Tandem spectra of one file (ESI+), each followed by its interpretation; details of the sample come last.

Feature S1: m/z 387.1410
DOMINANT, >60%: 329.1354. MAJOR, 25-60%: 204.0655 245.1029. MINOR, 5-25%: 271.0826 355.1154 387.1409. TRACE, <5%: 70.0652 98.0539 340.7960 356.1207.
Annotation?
Losses from the precursor: CH4O to 355.1154. Observed at 2.9 min.

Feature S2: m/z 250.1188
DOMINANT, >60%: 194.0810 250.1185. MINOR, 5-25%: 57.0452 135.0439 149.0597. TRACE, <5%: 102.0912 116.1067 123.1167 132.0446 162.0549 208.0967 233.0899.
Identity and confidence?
Ion formula probably C12H16N3O3+. This ion alone may not settle the call. Confidence 0.52. Observed at 2.5 min.
Fragment ions: m/z 250.1185 precursor; m/z 194.0810 C10H12NO3+ (C2H4N2 lost); m/z 149.0597 C9H9O2+; m/z 135.0439 C8H7O2+; m/z 132.0446 C8H6NO+; m/z 57.0452 C2H5N2+

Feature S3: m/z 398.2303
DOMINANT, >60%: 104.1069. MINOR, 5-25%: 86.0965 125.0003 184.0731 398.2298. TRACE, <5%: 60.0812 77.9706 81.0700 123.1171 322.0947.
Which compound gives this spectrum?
Probably LPC 9:0, C17H36NO7P, as [M+H]+. Confidence 0.73. Observed at 3.0 min.
Fragment ions: m/z 398.2298 precursor; m/z 184.0731 C5H15NO4P+; m/z 125.0003 C2H6O4P+; m/z 104.1069 C5H14NO+; m/z 86.0965 C5H12N+; m/z 60.0812 C3H10N+

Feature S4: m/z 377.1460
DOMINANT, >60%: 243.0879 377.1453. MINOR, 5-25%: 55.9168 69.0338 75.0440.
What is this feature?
[M+H]+ of C17H20N4O6; best candidate, uncertain: Riboflavin, Cc1cc2nc3c(=O)[nH]c(=O)nc-3n(CC(O)C(O)C(O)CO)c2cc1C. Likely class: Pteridines and derivatives. Confidence 0.63. Observed at 2.5 min.
Candidates for C17H20N4O6 [M+H]+, with the chance of each: Riboflavin, Cc1cc2nc3c(=O)[nH]c(=O)nc-3n(CC(O)C(O)C(O)CO)c2cc1C, p=63%; Cc1ccc2c(nc3c(=O)[nH]c(=O)nc-3n2CC(O)C(O)C(O)CO)c1C, p=14%; Cc1cc2nc3[nH]c(=O)n(CC(O)C(O)C(O)CO)c(=O)c3nc2cc1C, p=3%; none of these, p=20%
Fragment ions: m/z 377.1453 precursor; m/z 243.0879 C12H11N4O2+; m/z 75.0440 C3H7O2+; m/z 69.0338 C4H5O+

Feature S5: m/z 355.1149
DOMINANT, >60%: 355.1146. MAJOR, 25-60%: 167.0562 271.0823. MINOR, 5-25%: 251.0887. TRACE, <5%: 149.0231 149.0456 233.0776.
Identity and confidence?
Tentative formulas, best first: C16H15N6O4+ (100% of fragment height). Top candidate: [M+H]+ of C16H14N6O4. Under C16H15N6O4+: assigned ions: 271.0823 C13H11N4O3+, 251.0887 C9H11N6O3+, 167.0562 C6H7N4O2+, 149.0231 C8H5O3+. Observed at 3.0 min.

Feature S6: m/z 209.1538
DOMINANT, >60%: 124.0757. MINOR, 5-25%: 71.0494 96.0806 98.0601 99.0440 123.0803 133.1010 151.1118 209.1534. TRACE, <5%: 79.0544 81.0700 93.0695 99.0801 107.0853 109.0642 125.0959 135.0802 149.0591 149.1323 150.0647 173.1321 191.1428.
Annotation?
Likely formula C13H20O2 ([M+H]+, ion C13H21O2+). Some main peaks are unassigned, so the spectrum may be mixed. Observed at 2.9 min.

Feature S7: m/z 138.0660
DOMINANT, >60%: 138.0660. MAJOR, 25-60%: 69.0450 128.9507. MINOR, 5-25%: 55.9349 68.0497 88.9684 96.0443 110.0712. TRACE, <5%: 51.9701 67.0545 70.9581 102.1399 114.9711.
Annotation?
Ion formula probably C6H8N3O+. This ion alone may not settle the call. Observed at 2.7 min.

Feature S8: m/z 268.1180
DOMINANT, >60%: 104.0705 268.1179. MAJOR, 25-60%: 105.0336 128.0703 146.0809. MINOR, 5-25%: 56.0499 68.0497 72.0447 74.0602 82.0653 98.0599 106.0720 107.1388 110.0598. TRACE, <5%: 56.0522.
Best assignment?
Ion formula probably C13H18NO5+. Confidence 0.67. Observed at 2.4 min.
Fragment ions: m/z 268.1179 precursor; m/z 146.0809 C6H12NO3+; m/z 128.0703 C6H10NO2+; m/z 110.0598 C6H8NO+; m/z 105.0336 C7H5O+; m/z 104.0705 C4H10NO2+; m/z 98.0599 C5H8NO+; m/z 82.0653 C5H8N+; m/z 74.0602 C3H8NO+; m/z 72.0447 C3H6NO+; m/z 68.0497 C4H6N+; m/z 56.0499 C3H6N+

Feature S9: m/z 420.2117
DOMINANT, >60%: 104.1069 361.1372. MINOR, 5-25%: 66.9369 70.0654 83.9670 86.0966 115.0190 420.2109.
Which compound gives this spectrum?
A weak lead: LPC 9:0, C17H36NO7P, [M+Na]+. Confidence 0.53. Observed at 3.0 min.
Fragment ions: m/z 420.2109 precursor; m/z 104.1069 C5H14NO+; m/z 86.0966 C5H12N+; m/z 70.0654 C4H8N+

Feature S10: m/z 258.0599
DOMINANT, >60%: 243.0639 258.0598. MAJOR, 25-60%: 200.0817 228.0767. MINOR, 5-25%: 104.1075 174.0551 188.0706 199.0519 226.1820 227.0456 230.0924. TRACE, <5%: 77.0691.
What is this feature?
Composition C9H9N5NaO3+; not identified further. This ion alone may not settle the call. Observed at 2.3 min.

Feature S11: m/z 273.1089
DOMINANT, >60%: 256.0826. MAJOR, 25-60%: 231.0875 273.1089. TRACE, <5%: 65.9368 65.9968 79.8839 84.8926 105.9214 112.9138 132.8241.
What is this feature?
Losses from the precursor: NH3 to 256.0826. Observed at 2.9 min.

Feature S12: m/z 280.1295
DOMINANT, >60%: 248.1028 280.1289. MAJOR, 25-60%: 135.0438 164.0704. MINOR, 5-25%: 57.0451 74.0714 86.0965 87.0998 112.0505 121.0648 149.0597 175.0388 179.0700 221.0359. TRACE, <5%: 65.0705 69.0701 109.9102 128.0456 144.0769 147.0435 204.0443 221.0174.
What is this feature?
Likely formula C13H17N3O4 ([M+H]+, ion C13H18N3O4+). Confidence 0.71. Observed at 2.6 min.
Fragment ions: m/z 280.1289 precursor; m/z 248.1028 C12H14N3O3+ (CH4O lost); m/z 179.0700 C10H11O3+; m/z 175.0388 C10H7O3+; m/z 164.0704 C9H10NO2+; m/z 149.0597 C9H9O2+; m/z 147.0435 C9H7O2+; m/z 144.0769 C5H10N3O2+; m/z 135.0438 C8H7O2+; m/z 121.0648 C8H9O+; m/z 112.0505 C4H6N3O+; m/z 86.0965 C5H12N+; m/z 57.0451 C2H5N2+

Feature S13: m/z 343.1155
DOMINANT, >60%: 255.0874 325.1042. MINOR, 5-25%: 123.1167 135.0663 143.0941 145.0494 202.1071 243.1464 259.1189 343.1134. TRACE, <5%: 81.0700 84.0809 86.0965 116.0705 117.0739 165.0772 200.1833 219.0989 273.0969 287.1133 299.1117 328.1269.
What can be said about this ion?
Losses from the precursor: H2O to 325.1042. By mass alone: 145.0494 C6H9O4+, 135.0663 C6H7N4+, 123.1167 C9H15+. Tentative formulas, best first: C15H15N6O4+ (77% of fragment height). Observed at 2.6 min.

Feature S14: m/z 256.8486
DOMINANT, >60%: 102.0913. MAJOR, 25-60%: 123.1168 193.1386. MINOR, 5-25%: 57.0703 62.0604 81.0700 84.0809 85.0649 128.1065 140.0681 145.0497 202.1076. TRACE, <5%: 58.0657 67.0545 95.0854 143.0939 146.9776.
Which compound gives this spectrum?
Unassigned. Observed at 2.7 min.

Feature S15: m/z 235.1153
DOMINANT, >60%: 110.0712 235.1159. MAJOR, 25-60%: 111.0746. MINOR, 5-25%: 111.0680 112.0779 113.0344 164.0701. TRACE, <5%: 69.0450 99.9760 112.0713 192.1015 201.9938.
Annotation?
By mass alone: 113.0344 C4H5N2O2+, 110.0712 C5H8N3+. Observed at 2.7 min.

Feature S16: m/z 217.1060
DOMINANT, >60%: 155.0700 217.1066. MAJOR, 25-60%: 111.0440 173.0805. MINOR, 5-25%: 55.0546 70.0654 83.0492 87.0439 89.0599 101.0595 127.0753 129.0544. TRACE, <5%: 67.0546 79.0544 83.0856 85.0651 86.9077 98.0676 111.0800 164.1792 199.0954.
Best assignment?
[M+H]+ of C10H16O5; best candidate, uncertain: Lactone G (AA-DEG), O=C1CCCCC(=O)OCCOCCO1. Confidence 0.61. Observed at 2.8 min.
Candidates for C10H16O5 [M+H]+, with the chance of each: Lactone G (AA-DEG), O=C1CCCCC(=O)OCCOCCO1, p=61%; none of these, p=39%
Fragment ions: m/z 217.1066 precursor; m/z 199.0954 C10H15O4+ (H2O lost); m/z 173.0805 C8H13O4+ (C2H4O lost); m/z 155.0700 C8H11O3+ (C2H6O2 lost); m/z 129.0544 C6H9O3+ (C4H8O2 lost); m/z 127.0753 C7H11O2+ (C3H6O3 lost); m/z 111.0440 C6H7O2+; m/z 101.0595 C5H9O2+; m/z 89.0599 C4H9O2+; m/z 87.0439 C4H7O2+; m/z 85.0651 C5H9O+; m/z 83.0492 C5H7O+; m/z 55.0546 C4H7+

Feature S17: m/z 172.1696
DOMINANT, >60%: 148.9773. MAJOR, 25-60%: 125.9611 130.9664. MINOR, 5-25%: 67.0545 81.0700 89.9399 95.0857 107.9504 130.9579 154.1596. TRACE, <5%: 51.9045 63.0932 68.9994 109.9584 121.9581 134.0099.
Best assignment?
Composition C10H22NO+; not identified further. This scan alone may not settle the call. Some main peaks are unassigned, so the spectrum may be mixed. Observed at 2.4 min.

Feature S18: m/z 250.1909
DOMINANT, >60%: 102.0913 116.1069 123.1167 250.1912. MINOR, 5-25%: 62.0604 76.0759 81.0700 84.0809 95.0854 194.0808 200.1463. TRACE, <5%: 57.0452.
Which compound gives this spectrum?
Tentative formulas, best first: C14H24N3O+ (84% of fragment height). Top candidate: [M+H]+ of C14H23N3O. Under C14H24N3O+: main product ions: 123.1167 C9H15+, 116.1069 C6H14NO+, 102.0913 C5H12NO+, 95.0854 C7H11+, 84.0809 C5H10N+, 81.0700 C6H9+, 76.0759 C3H10NO+, 62.0604 C2H8NO+, 57.0452 C2H5N2+. Observed at 2.3 min.

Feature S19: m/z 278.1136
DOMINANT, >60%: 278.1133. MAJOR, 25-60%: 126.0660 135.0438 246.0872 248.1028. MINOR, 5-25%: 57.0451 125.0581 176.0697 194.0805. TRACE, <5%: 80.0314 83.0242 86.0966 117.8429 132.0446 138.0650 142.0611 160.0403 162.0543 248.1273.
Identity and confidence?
Likely formula C13H15N3O4 ([M+H]+, ion C13H16N3O4+). This scan alone may not settle the call. Confidence 0.90. Observed at 2.4 min.
Fragment ions: m/z 278.1133 precursor; m/z 248.1028 C12H14N3O3+ (CH2O lost); m/z 246.0872 C12H12N3O3+ (CH4O lost); m/z 194.0805 C10H12NO3+ (C3H4N2O lost); m/z 176.0697 C10H10NO2+; m/z 162.0543 C9H8NO2+; m/z 142.0611 C5H8N3O2+; m/z 135.0438 C8H7O2+; m/z 132.0446 C8H6NO+; m/z 126.0660 C5H8N3O+; m/z 125.0581 C5H7N3O+•; m/z 86.0966 C5H12N+; m/z 83.0242 C3H3N2O+; m/z 57.0451 C2H5N2+

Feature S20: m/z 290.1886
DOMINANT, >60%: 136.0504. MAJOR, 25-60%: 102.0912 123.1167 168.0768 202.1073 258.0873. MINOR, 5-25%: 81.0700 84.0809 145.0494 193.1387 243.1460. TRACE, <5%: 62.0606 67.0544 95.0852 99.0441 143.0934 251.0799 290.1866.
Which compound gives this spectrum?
By mass alone: 123.1167 C9H15+, 102.0912 C5H12NO+, 84.0809 C5H10N+, 81.0700 C6H9+. Observed at 2.8 min.

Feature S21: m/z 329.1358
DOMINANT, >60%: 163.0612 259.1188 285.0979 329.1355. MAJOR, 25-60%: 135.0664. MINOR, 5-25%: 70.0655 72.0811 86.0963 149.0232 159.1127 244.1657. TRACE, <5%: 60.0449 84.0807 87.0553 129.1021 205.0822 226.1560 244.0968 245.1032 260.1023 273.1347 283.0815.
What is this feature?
By mass alone: 159.1127 C7H15N2O2+, 135.0664 C6H7N4+, 86.0963 C5H12N+, 72.0811 C4H10N+, 70.0655 C4H8N+. Tentative formulas, best first: C15H17N6O3+ (86% of fragment height). Observed at 2.6 min.

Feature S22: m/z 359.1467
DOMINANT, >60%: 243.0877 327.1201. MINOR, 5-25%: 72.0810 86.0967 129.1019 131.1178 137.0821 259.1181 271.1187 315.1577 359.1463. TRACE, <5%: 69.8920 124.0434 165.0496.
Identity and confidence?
Losses from the precursor: CH4O to 327.1201. By mass alone: 137.0821 C6H9N4+, 131.1178 C6H15N2O+, 129.1019 C6H13N2O+, 86.0967 C5H12N+, 72.0810 C4H10N+. Observed at 2.3 min.

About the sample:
Source given for the study: environmental samples
Mass spectrometer: Q Exactive
Method: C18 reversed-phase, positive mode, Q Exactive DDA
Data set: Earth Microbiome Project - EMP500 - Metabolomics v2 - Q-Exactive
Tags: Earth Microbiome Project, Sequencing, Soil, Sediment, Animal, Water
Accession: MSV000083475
